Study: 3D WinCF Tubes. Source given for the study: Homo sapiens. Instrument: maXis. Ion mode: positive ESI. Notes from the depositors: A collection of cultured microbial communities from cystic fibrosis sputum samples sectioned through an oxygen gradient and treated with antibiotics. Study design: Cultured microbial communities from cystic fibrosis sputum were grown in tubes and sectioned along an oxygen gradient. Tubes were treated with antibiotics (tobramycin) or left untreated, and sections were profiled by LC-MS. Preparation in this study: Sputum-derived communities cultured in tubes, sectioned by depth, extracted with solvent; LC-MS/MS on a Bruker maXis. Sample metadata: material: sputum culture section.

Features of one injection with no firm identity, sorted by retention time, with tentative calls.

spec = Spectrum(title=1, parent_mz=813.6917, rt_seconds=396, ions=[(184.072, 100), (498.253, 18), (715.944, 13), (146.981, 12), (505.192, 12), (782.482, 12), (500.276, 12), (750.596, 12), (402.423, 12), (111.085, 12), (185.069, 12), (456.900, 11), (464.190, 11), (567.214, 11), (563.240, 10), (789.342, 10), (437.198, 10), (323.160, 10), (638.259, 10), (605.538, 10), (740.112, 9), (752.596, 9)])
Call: Tentative composition C47H94N2O6P+. A better scan would help confirm this.

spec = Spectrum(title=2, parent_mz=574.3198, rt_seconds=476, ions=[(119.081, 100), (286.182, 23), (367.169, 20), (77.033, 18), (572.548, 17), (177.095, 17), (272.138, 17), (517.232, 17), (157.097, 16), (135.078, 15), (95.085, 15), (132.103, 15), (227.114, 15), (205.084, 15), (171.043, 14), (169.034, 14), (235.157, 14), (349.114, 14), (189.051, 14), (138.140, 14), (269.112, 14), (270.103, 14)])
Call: Fragments with one fitting formula: 132.103 C6H14NO2+, 95.085 C7H11+.

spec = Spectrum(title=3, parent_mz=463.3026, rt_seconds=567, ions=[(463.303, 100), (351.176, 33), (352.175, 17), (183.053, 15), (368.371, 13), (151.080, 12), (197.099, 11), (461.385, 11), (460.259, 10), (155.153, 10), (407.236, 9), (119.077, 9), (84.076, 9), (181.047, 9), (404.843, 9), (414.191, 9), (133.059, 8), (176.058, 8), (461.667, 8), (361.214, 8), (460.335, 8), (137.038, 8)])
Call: Neutral losses: C4H8 to 407.236. Fragments with one fitting formula: 155.153 C9H19N2+.

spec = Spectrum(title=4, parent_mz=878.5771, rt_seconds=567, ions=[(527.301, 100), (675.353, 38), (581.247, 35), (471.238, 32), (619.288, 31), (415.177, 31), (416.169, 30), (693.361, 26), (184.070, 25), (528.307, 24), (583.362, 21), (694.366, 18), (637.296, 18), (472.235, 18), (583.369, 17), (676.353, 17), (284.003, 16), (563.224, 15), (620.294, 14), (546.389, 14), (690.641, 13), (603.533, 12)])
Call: Tentative composition C45H85NO13P+.

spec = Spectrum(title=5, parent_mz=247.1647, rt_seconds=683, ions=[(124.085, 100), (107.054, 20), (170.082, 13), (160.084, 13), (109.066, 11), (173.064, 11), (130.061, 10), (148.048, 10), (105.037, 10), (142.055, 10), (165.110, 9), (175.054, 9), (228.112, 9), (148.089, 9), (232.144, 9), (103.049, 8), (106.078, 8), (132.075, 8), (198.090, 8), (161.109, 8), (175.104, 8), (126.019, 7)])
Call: Tentative composition C12H19N6+. The call may need more than this one scan. Confidence 0.56.
Assigned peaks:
- 124.085 C6H10N3+

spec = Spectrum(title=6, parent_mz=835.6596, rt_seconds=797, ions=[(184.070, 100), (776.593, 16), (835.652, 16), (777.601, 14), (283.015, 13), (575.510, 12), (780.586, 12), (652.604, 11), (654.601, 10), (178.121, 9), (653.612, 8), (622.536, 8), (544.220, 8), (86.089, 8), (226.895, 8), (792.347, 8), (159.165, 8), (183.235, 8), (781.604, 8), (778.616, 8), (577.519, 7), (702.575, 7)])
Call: Tentative composition C47H93N2NaO6P+. This ion alone may not settle the call.
